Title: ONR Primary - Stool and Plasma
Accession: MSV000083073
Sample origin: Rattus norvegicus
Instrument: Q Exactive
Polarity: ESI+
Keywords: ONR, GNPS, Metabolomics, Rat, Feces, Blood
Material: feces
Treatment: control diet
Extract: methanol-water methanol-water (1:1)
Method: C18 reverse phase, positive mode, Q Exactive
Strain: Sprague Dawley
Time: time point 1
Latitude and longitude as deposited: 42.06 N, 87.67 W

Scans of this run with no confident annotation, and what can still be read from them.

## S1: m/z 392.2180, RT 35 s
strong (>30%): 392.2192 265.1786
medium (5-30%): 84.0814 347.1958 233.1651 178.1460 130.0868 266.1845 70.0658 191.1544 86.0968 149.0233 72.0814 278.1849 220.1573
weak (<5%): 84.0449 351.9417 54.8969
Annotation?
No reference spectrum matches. Formula candidates: C20H30N3O5+ (score 0.66, explains 93%). The first would be C20H29N3O5 as [M+H]+. Low-mass fragments fit 130.0868 C6H12NO2+, 86.0968 C5H12N+, 84.0814 C5H10N+, 84.0449 C4H6NO+, 72.0814 C4H10N+, 70.0658 C4H8N+. Commonly read as 86.0968 (leucine or isoleucine immonium), 84.0814 (lysine or pipecolate immonium), 70.0658 (proline immonium), though other structures fit.

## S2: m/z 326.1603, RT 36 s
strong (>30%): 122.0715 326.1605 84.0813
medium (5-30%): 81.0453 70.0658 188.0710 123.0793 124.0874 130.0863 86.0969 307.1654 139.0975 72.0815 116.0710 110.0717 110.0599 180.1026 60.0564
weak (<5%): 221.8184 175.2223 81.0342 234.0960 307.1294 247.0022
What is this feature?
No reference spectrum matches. Formula candidates: C17H20N5O2+ (score 0.19, explains 90%). Low-mass fragments fit 139.0975 C6H11N4+, 130.0863 C6H12NO2+, 122.0715 C6H8N3+, 86.0969 C5H12N+, 84.0813 C5H10N+, 81.0453 C4H5N2+, 72.0815 C4H10N+, 70.0658 C4H8N+. Commonly read as 84.0813 (lysine or pipecolate immonium), 70.0658 (proline immonium), though other structures fit.

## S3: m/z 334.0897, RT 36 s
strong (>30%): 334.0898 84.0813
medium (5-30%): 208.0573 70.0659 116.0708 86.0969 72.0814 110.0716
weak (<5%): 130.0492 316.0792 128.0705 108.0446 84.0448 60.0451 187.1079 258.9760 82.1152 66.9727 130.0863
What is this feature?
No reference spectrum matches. No formula scored well. Neutral losses: H2O to 316.0792. Low-mass fragments fit 116.0708 C5H10NO2+, 110.0716 C5H8N3+, 108.0446 C6H6NO+, 86.0969 C5H12N+, 84.0813 C5H10N+, 84.0448 C4H6NO+, 72.0814 C4H10N+, 70.0659 C4H8N+. Commonly read as 110.0716 (histidine immonium), 86.0969 (leucine or isoleucine immonium), 84.0813 (lysine or pipecolate immonium), though other structures fit.

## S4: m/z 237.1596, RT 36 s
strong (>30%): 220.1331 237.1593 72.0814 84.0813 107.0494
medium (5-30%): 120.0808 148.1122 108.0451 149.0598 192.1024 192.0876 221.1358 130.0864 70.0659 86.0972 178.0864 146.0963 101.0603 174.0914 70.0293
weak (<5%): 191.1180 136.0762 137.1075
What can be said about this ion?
Tentatively N-(4-aminobutyl)-3-(4-hydroxyphenyl)propanimidic acid, NCCCCNC(=O)CCc1ccc(O)cc1 (C13H20N2O2, [M+H]+). Confidence 0.58.
Chance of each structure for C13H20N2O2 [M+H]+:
58% N-(4-aminobutyl)-3-(4-hydroxyphenyl)propanimidic acid, NCCCCNC(=O)CCc1ccc(O)cc1
4% N-(4-aminobutyl)-3-(2-hydroxyphenyl)propanamide, NCCCCNC(=O)CCc1ccccc1O
38% not listed

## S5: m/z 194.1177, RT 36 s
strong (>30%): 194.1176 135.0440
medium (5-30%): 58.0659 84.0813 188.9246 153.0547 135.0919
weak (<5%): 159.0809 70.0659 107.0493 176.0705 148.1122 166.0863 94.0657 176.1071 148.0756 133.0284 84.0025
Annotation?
C11H16NO2+; most likely C11H15NO2 as [M+H]+. No structure assigned. Confidence 0.89.

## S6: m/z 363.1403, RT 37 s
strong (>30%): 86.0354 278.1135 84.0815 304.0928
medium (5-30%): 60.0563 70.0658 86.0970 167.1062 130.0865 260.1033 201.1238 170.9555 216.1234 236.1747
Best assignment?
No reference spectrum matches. No formula scored well. Low-mass fragments fit 130.0865 C6H12NO2+, 86.0970 C5H12N+, 84.0815 C5H10N+, 70.0658 C4H8N+. Commonly read as 86.0970 (leucine or isoleucine immonium), 84.0815 (lysine or pipecolate immonium), 70.0658 (proline immonium), though other structures fit.

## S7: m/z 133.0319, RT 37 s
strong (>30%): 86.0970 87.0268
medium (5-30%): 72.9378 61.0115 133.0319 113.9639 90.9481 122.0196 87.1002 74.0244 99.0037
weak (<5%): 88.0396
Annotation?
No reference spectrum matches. No formula scored well. Neutral losses: CH2O2 to 87.0268.

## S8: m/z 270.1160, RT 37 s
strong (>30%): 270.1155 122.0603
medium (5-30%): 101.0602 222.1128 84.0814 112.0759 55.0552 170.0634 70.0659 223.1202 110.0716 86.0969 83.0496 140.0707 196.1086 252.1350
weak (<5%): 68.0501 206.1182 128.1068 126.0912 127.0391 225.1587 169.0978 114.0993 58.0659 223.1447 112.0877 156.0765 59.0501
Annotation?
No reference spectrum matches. Formula candidates: C13H20NO3S+ (score 0.63, explains 82%). The first would be C13H19NO3S as [M+H]+. Neutral losses: CH4S to 222.1128. Low-mass fragments fit 122.0603 C7H8NO+, 112.0759 C6H10NO+, 101.0602 C5H9O2+, 86.0969 C5H12N+, 84.0814 C5H10N+, 83.0496 C5H7O+, 70.0659 C4H8N+. Commonly read as 84.0814 (lysine or pipecolate immonium), 70.0659 (proline immonium), though other structures fit.

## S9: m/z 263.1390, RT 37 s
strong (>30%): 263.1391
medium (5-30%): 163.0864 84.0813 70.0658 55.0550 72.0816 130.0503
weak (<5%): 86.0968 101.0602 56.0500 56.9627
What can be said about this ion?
Ion formula C14H19N2O3+; adduct and structure open. This scan alone may not settle the call. Confidence 0.95.

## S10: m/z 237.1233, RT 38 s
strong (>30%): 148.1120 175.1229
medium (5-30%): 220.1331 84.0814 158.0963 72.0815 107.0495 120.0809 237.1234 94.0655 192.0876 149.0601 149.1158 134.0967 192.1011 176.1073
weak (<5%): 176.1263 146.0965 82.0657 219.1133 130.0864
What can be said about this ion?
Ion formula C12H17N2O3+; adduct and structure open. Confidence 1.00.
Chance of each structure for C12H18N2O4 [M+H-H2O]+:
25% pyrraline, NC(CCCCn1c(C=O)ccc1CO)C(=O)O
75% not listed

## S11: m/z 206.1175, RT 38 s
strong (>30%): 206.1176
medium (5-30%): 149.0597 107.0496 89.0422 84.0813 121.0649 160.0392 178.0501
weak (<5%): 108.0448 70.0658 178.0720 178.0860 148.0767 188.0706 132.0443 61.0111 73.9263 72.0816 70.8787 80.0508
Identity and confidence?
Ion formula C12H16NO2+; adduct and structure open. This scan alone may not settle the call. Confidence 0.97.
Chance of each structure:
38% N-cyclopropyl-3-(4-hydroxyphenyl)propanamide, O=C(CCc1ccc(O)cc1)NC1CC1 as [M+H]+
3% O=C(CCc1ccc(O)cc1)NCCCO as [M+H-H2O]+ (in silico)
59% not listed

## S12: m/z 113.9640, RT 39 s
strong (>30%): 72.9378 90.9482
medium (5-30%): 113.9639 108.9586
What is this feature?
Reads as iron adduct ion (FeC2H4NO+). Confidence 0.97.

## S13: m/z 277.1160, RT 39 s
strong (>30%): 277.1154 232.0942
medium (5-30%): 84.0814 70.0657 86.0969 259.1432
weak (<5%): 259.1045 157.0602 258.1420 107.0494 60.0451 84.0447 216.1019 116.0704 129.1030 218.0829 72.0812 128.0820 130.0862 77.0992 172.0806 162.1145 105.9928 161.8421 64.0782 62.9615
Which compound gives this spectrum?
C12H18N2NaO4+; most likely C12H18N2O4 as [M+Na]+. No structure assigned. This scan alone may not settle the call. Confidence 0.82.

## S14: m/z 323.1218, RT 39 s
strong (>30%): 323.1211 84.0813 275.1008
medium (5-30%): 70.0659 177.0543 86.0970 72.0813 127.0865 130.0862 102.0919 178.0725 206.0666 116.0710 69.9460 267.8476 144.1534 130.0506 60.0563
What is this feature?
Best ion formula, uncertain: C13H20N2NaO6+. This ion alone may not settle the call. Confidence 0.62.

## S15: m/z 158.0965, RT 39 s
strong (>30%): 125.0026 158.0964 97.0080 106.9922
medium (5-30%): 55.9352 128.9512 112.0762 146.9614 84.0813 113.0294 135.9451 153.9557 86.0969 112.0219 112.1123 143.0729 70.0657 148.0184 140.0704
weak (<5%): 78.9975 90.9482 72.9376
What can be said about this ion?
Best ion formula, uncertain: C11H12N+. This ion alone may not settle the call. Much of the strong signal is not assigned to this ion.

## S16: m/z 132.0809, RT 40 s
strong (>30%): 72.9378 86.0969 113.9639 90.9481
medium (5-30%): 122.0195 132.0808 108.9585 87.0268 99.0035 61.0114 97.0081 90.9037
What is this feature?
Best ion formula, uncertain: C9H10N+. Much of the strong signal is not assigned to this ion.
